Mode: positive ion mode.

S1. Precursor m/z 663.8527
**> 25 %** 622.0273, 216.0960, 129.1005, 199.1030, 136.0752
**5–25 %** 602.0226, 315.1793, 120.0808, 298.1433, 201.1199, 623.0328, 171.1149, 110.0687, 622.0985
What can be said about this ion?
Fragments with one fitting formula: 120.0808 C8H10N+. RT = 4.1 min

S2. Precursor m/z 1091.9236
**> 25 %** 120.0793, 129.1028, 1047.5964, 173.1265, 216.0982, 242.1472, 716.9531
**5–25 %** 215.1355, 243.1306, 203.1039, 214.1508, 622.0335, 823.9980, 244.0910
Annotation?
Fragments with one fitting formula: 129.1028 C6H13N2O+. RT = 6.7 min

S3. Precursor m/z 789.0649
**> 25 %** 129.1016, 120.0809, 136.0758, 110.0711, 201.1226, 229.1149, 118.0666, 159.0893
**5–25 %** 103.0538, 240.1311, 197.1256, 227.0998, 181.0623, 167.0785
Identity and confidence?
Fragments with one fitting formula: 120.0809 C8H10N+, 103.0538 C8H7+. RT = 6.6 min

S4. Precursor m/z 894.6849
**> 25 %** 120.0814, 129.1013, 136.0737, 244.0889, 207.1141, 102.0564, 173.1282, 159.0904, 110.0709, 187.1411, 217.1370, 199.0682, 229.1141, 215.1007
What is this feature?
Fragments with one fitting formula: 120.0814 C8H10N+. RT = 6.8 min

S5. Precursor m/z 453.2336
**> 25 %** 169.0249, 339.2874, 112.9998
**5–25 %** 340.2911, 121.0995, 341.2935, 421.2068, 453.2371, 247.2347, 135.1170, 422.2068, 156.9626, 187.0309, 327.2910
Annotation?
Mass differences fit CH4O to 421.2068. Fragments with one fitting formula: 135.1170 C10H15+. RT = 10.2 min

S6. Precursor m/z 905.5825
**> 25 %** 341.3043 [C21H41O3+], 169.0240 [C4H10O5P+], 342.3062
**5–25 %** 435.2845, 187.0378 [C11H7O3+], 436.2893, 475.2803, 170.0323, 112.9979, 285.2751, 171.0281, 339.2863 [C21H39O3+], 458.2468, 342.1980
Which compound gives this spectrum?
Tentative composition C44H91O14P2+. Another ion of the same compound would help confirm this. RT = 10.7 min

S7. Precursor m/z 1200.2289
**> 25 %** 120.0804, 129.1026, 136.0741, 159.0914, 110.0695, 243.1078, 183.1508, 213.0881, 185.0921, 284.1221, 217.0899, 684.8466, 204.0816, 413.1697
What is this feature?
Fragments with one fitting formula: 129.1026 C6H13N2O+, 120.0804 C8H10N+. RT = 6.8 min

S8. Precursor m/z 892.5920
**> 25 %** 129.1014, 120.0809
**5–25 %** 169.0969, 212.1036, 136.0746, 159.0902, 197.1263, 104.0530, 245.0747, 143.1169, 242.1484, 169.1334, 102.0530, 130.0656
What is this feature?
Fragments with one fitting formula: 130.0656 C9H8N+, 120.0809 C8H10N+. RT = 6.7 min

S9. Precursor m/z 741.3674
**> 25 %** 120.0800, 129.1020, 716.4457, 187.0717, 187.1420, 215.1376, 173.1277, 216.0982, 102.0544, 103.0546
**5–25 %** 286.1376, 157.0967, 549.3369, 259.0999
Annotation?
Fragments with one fitting formula: 103.0546 C8H7+, 102.0544 C4H8NO2+. RT = 6.6 min

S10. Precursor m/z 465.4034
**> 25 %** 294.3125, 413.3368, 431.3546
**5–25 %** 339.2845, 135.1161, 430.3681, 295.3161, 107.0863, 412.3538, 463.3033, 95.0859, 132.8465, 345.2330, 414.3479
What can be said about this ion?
Mass differences fit H2O + NH3 to 430.3681. Fragments with one fitting formula: 135.1161 C10H15+, 107.0863 C8H11+, 95.0859 C7H11+. RT = 9.8 min

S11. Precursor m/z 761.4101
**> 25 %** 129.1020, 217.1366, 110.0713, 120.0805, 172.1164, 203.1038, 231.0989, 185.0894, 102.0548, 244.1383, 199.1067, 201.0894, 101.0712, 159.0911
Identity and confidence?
Fragments with one fitting formula: 120.0805 C8H10N+, 102.0548 C4H8NO2+, 101.0712 C4H9N2O+. RT = 6.6 min

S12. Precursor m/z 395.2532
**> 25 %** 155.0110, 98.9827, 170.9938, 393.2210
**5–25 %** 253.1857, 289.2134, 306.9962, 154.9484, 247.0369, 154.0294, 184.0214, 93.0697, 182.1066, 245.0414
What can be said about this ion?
Fragments with one fitting formula: 93.0697 C7H9+. RT = 9.8 min

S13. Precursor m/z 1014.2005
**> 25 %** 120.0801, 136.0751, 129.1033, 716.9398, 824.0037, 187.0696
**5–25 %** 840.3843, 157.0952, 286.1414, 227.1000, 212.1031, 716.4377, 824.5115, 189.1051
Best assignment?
Fragments with one fitting formula: 120.0801 C8H10N+. RT = 6.7 min

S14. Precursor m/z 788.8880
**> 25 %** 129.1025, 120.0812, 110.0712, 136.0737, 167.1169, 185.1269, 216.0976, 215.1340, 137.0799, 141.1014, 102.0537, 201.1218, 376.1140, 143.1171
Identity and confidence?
Fragments with one fitting formula: 120.0812 C8H10N+, 102.0537 C4H8NO2+. RT = 6.9 min

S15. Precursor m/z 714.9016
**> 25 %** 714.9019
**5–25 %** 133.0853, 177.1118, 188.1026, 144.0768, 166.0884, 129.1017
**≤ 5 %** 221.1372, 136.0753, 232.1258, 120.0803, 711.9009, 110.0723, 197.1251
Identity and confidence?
Fragments with one fitting formula: 120.0803 C8H10N+. RT = 5.2 min

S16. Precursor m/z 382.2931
**> 25 %** 347.2560 [C22H35O3+ loss of H2O + NH3], 329.2488 [C22H33O2+ loss of 2 H2O + NH3], 301.2504 [C21H33O+ loss of CH7NO3], 319.2641 [C21H35O2+ loss of CH5NO2], 173.1327 [C13H17+], 131.0842 [C10H11+], 133.1035, 159.1140, 145.1010 [C11H13+]
**5–25 %** 105.0718, 109.1001 [C8H13+], 163.1488 [C12H19+], 147.1183, 121.1020 [C9H13+]
What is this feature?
Tentative composition C22H40NO4+. RT = 8.1 min

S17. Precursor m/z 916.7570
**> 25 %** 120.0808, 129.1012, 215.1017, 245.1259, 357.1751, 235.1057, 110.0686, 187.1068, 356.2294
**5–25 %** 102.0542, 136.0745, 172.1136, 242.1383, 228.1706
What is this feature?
Fragments with one fitting formula: 120.0808 C8H10N+, 102.0542 C4H8NO2+. RT = 6.4 min

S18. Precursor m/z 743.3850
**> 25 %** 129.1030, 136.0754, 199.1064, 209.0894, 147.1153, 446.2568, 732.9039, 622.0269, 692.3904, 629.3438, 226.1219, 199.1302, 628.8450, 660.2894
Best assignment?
Fragments with one fitting formula: 129.1030 C6H13N2O+. Tentative formulas, best first: C33H55N6O13+, score 0.20. RT = 3.9 min

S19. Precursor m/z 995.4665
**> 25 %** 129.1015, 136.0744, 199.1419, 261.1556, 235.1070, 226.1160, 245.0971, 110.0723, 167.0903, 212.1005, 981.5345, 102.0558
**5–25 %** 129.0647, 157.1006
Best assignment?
Fragments with one fitting formula: 157.1006 C12H13+, 102.0558 C4H8NO2+. RT = 7.3 min

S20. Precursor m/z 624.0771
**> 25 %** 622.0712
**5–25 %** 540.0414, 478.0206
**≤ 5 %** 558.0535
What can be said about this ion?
Tentative formulas, best first: C17H28N3O18P2+, score 0.20. RT = 12.5 min

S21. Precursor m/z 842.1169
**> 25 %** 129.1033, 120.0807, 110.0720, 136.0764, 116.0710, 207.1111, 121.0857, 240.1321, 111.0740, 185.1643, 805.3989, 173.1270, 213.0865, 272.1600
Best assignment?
Fragments with one fitting formula: 136.0764 C8H10NO+, 120.0807 C8H10N+, 116.0710 C5H10NO2+. RT = 6.8 min

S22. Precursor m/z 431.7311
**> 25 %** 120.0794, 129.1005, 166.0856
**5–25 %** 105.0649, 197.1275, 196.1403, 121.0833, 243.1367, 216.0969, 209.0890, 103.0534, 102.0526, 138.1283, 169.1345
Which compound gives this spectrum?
Fragments with one fitting formula: 138.1283 C9H16N+, 105.0649 C3H9N2O2+. RT = 3.8 min

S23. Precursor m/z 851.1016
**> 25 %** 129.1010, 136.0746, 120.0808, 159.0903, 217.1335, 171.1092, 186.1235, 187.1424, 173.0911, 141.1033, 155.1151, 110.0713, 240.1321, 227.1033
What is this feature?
Fragments with one fitting formula: 120.0808 C8H10N+. RT = 6.1 min

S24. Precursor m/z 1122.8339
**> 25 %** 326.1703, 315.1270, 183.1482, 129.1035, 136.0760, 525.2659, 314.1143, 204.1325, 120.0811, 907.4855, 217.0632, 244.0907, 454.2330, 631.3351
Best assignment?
Fragments with one fitting formula: 136.0760 C8H10NO+, 120.0811 C8H10N+. RT = 7.6 min

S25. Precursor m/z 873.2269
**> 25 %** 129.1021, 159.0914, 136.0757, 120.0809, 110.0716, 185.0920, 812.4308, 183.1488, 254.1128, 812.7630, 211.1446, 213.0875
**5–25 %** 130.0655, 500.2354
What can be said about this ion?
Fragments with one fitting formula: 130.0655 C9H8N+, 120.0809 C8H10N+. RT = 6.8 min

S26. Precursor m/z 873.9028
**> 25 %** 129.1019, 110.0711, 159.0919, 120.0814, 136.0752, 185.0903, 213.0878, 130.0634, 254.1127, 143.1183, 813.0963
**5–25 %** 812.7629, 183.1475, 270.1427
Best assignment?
Fragments with one fitting formula: 143.1183 C7H15N2O+, 120.0814 C8H10N+. RT = 6.8 min

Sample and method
Species: Homo sapiens
Acquired on: maXis
Method: aqueous extract, maXis
Material: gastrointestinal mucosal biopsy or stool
Dataset: Human dataset
